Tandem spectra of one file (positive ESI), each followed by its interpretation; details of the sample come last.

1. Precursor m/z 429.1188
'81.0705': 3 <C6H9+>
'138.0957': 2
'149.0246': 3 <C8H5O3+>
'152.0637': 2
'193.0502': 29 <C10H9O4+>
'237.0761': 4 <C12H13O5+>
'243.1055': 2
'256.9421': 3
'257.1272': 3
'341.0655': 15
'343.0785': 3
'359.0775': 18 <C18H15O8+ (C4H6O lost)>
'364.9635': 3
'385.0936': 60 <C20H17O8+ (C2H4O lost)>
'403.1008': 3
'411.1054': 2
'411.2506': 3
'429.1197': 100 <C22H21O9+ (precursor)>
ID: Ion C22H21O9+, likely [M+H]+ of C22H20O9; structure open. Class: Carboxylic acids and derivatives. Confidence 0.81. Observed at 11.6 min.
Candidates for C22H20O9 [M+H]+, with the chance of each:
- 27% O=C1OCCOCCOC(=O)c2cccc(c2)C(=O)OCCOC(=O)c2cccc1c2
- 27% O=C1OCCOCCOC(=O)c2ccc(cc2)C(=O)OCCOC(=O)c2ccc1cc2
- 46% not listed

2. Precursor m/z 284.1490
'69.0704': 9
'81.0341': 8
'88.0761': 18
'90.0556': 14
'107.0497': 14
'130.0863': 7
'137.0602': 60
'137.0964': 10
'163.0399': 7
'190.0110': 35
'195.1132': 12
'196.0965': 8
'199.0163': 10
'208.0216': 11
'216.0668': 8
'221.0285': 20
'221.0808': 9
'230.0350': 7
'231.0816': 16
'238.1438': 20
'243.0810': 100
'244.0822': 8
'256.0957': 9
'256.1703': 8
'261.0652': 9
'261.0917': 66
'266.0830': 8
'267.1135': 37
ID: Neutral losses: CH2O2 to 238.1438. Low-mass fragments fit 137.0964 C9H13O+, 107.0497 C7H7O+, 90.0556 C3H8NO2+, 88.0761 C4H10NO+, 81.0341 C5H5O+, 69.0704 C5H9+. Observed at 11.6 min.

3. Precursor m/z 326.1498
'81.0706': 2
'86.0970': 3
'109.9812': 3
'134.0601': 3
'146.0978': 2
'166.1233': 6 <C10H16NO+>
'167.1261': 6
'168.1025': 11 <C9H14NO2+>
'181.0771': 3
'181.1426': 4
'185.0596': 3
'199.0872': 25 <C12H11N2O+>
'209.0718': 16 <C13H9N2O+>
'211.0748': 2
'215.0703': 4
'227.0824': 100 <C13H11N2O2+ (C5H9NO lost)>
'227.1083': 5 <C15H15O2+ (C3H5N3O lost)>
'228.0851': 4
'253.1344': 5 <C16H17N2O+ (C2H3NO2 lost)>
'267.0672': 3
'280.0982': 9 <C17H14NO3+ (CH6N2 lost)>
'280.1452': 29 <C17H18N3O+ (CH2O2 lost)>
'281.1288': 14 <C17H17N2O2+ (CH3NO lost)>
'282.1125': 3
'298.1448': 3
'302.9084': 3
'306.1458': 3
'326.1489': 33 <C18H20N3O3+ (precursor)>
ID: Tentatively Cc1nc(C(=O)NC(C(=O)O)C(C)C)cc2c1[nH]c1ccccc12 (C18H19N3O3, [M+H]+). Confidence 0.56. Observed at 11.6 min.
Candidates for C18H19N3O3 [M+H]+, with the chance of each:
- 56% Cc1nc(C(=O)NC(C(=O)O)C(C)C)cc2c1[nH]c1ccccc12
- 44% not listed

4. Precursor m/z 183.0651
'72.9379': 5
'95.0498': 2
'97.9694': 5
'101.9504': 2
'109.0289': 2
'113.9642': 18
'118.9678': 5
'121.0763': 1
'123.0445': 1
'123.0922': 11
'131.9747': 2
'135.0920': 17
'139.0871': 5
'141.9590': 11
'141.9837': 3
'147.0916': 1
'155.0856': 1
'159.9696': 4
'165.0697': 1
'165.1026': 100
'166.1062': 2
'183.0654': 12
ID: Best ion formula, uncertain: C9H11O4+. This ion alone may not settle the call. Observed at 11.6 min.

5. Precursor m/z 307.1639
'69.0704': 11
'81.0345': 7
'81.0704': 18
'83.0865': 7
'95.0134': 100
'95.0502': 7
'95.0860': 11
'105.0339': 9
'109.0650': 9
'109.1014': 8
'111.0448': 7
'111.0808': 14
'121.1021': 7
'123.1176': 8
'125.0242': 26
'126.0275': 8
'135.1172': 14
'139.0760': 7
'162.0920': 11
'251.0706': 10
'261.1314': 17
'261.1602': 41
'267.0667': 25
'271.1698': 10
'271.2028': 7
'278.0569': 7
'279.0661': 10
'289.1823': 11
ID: Neutral losses: CH2O2 to 261.1602. Low-mass fragments fit 135.1172 C10H15+, 125.0242 C6H5O3+, 123.1176 C9H15+, 121.1021 C9H13+, 111.0808 C7H11O+, 111.0448 C6H7O2+, 109.1014 C8H13+, 109.0650 C7H9O+, 95.0860 C7H11+, 95.0502 C6H7O+, 95.0134 C5H3O2+, 81.0704 C6H9+, 69.0704 C5H9+. Tentative formulas, best first: C16H23N2O4+ (69% of fragment height). Observed at 11.6 min.

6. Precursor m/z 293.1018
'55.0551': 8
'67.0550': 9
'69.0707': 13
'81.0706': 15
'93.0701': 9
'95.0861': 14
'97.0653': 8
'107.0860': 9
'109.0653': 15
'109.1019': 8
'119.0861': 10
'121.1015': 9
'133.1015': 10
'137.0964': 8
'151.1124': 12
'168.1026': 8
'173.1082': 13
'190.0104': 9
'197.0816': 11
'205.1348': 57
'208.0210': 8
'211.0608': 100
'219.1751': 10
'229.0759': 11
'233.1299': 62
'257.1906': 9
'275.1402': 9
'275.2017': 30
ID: Low-mass fragments fit 173.1082 C11H13N2+, 151.1124 C10H15O+, 137.0964 C9H13O+, 133.1015 C10H13+, 121.1015 C9H13+, 119.0861 C9H11+, 109.1019 C8H13+, 109.0653 C7H9O+, 107.0860 C8H11+, 97.0653 C6H9O+, 95.0861 C7H11+, 93.0701 C7H9+, 81.0706 C6H9+, 69.0707 C5H9+, 67.0550 C5H7+. Observed at 11.6 min.

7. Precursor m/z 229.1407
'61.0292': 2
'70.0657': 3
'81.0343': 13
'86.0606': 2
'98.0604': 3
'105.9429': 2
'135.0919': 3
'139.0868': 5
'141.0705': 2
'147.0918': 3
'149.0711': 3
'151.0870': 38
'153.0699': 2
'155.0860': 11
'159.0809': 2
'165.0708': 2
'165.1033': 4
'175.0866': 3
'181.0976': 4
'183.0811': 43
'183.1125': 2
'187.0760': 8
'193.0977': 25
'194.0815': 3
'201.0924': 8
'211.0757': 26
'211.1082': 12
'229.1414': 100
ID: Low-mass fragments fit 147.0918 C9H11N2+, 135.0919 C8H11N2+. Observed at 11.6 min.

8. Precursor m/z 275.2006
'69.0707': 8 <C5H9+>
'81.0343': 16 <C5H5O+>
'81.0706': 7 <C6H9+>
'91.0550': 8 <C7H7+>
'93.0708': 8 <C7H9+>
'95.0863': 11 <C7H11+>
'105.0703': 11 <C8H9+>
'107.0865': 8 <C8H11+>
'113.9646': 10
'119.0861': 15 <C9H11+>
'133.1019': 16 <C10H13+>
'135.0812': 7 <C9H11O+>
'135.1166': 6 <C10H15+>
'145.1022': 8 <C11H13+>
'147.1174': 14 <C11H15+>
'159.1171': 6 <C12H15+>
'161.0962': 6 <C11H13O+>
'162.0925': 7
'163.0761': 8 <C10H11O2+>
'173.1335': 9 <C13H17+>
'176.1076': 11
'215.1192': 67
'224.9286': 6
'239.1817': 9
'247.1434': 6
'257.1282': 8
'257.1910': 9 <C18H25O+ (H2O lost)>
'275.2027': 100 <C18H27O2+ (precursor)>
ID: Ion formula C18H27O2+; adduct and structure open. Confidence 0.99. Observed at 11.6 min.

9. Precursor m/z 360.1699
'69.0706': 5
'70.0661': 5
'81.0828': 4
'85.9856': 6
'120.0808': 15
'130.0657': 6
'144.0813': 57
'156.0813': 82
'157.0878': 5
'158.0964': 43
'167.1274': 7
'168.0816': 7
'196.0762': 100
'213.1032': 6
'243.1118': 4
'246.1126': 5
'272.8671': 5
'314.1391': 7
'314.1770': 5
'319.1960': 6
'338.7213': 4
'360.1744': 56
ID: Low-mass fragments fit 156.0813 C11H10N+, 144.0813 C10H10N+, 130.0657 C9H8N+, 120.0808 C8H10N+, 69.0706 C5H9+. Observed at 11.6 min.

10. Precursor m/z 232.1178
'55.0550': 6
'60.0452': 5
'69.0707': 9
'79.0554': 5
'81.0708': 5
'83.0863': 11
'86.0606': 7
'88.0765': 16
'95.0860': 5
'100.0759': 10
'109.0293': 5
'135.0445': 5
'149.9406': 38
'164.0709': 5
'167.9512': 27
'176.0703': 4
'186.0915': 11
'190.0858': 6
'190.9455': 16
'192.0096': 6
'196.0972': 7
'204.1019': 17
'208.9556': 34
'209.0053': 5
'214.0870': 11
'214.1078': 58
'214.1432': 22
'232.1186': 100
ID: Best ion formula, uncertain: C10H18NO5+. Observed at 11.6 min.

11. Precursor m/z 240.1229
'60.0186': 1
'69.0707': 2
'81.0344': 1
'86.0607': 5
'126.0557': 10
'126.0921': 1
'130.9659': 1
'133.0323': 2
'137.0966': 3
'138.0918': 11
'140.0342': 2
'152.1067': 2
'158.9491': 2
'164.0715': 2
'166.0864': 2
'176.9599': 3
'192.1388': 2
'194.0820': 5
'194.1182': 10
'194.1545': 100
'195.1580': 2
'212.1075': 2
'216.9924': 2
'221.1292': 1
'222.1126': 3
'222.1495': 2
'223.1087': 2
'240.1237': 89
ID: Best ion formula, uncertain: C12H18NO4+. Observed at 11.6 min.

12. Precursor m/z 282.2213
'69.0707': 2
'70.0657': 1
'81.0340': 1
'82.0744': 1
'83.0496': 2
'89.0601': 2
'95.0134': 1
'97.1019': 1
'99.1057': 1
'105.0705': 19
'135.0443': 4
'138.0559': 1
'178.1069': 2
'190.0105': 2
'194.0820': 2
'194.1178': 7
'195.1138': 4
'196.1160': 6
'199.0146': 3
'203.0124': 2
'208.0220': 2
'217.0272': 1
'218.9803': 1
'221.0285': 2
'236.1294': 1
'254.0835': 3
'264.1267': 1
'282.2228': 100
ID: Low-mass fragments fit 105.0705 C8H9+, 97.1019 C7H13+, 81.0340 C5H5O+, 70.0657 C4H8N+, 69.0707 C5H9+. Observed at 11.6 min.

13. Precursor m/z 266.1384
'69.0706': 6 <C5H9+>
'70.0659': 6 <C4H8N+>
'72.0815': 11 <C4H10N+>
'95.0860': 5 <C7H11+>
'111.0811': 4 <C7H11O+>
'123.0669': 4
'125.0721': 8
'147.0445': 100 <C9H7O2+>
'155.0865': 8 <C12H11+>
'160.0522': 11 <C10H8O2+•>
'165.0703': 10 <C13H9+>
'177.0564': 4
'178.0860': 5
'181.0978': 13
'183.0813': 11 <C13H11O+ (CH9NO3 lost)>
'195.1133': 6
'197.0596': 11
'210.0680': 5
'211.0757': 17
'220.1324': 9
'224.9289': 4
'238.0871': 14
'239.0708': 31
'242.8942': 8
'243.0867': 7
'248.0908': 5
'248.1272': 11
'266.1404': 16 <C14H20NO4+ (precursor)>
ID: Best ion formula, uncertain: C14H20NO4+. Confidence 0.63. Observed at 11.6 min.

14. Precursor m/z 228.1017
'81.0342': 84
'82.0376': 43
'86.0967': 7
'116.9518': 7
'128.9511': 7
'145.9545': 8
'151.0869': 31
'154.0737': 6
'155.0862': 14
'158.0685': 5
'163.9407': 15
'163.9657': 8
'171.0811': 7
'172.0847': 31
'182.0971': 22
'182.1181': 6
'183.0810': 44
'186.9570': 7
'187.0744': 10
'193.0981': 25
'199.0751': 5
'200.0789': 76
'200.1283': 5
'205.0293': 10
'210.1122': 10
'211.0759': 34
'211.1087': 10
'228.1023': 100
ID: Tentatively 2-(furan-2-ylmethylamino)-3-phenylpropanoic acid, O=C(O)C(Cc1ccccc1)NCc1ccco1 or a related isomer (C14H15NO3, [M+H-H2O]+). Observed at 11.6 min.

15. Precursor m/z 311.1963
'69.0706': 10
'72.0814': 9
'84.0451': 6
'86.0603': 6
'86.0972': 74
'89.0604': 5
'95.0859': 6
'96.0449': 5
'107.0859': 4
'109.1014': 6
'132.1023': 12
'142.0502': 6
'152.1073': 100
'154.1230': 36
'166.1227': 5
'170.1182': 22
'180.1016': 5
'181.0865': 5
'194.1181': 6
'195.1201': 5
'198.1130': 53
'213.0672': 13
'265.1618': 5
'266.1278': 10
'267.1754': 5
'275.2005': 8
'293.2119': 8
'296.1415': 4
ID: Tentative formulas, best first: C16H27N2O4+ (85% of fragment height). If right, neutral C16H26N2O4, [M+H]+. If C16H27N2O4+: fragment formulas: 198.1130 C10H16NO3+, 194.1181 C11H16NO2+, 181.0865 C10H13O3+, 170.1182 C9H16NO2+, 166.1227 C10H16NO+, 154.1230 C9H16NO+, 152.1073 C9H14NO+, 142.0502 C6H8NO3+, 132.1023 C6H14NO2+, 109.1014 C8H13+, 107.0859 C8H11+, 96.0449 C5H6NO+, 95.0859 C7H11+, 86.0972 C5H12N+, 86.0603 C4H8NO+, 84.0451 C4H6NO+, 72.0814 C4H10N+, 69.0706 C5H9+. Observed at 11.7 min.

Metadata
Source given for the study: cereal vinegar sediment (food)
Mass spectrometer: Q Exactive HF-X
Method: positive mode, HSS T3, Q Exactive HF-X
Material: cereal vinegar sediment
Extract: 80% methanol
Dataset: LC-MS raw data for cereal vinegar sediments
Keywords: cereal vinegar sediment, LC-MS
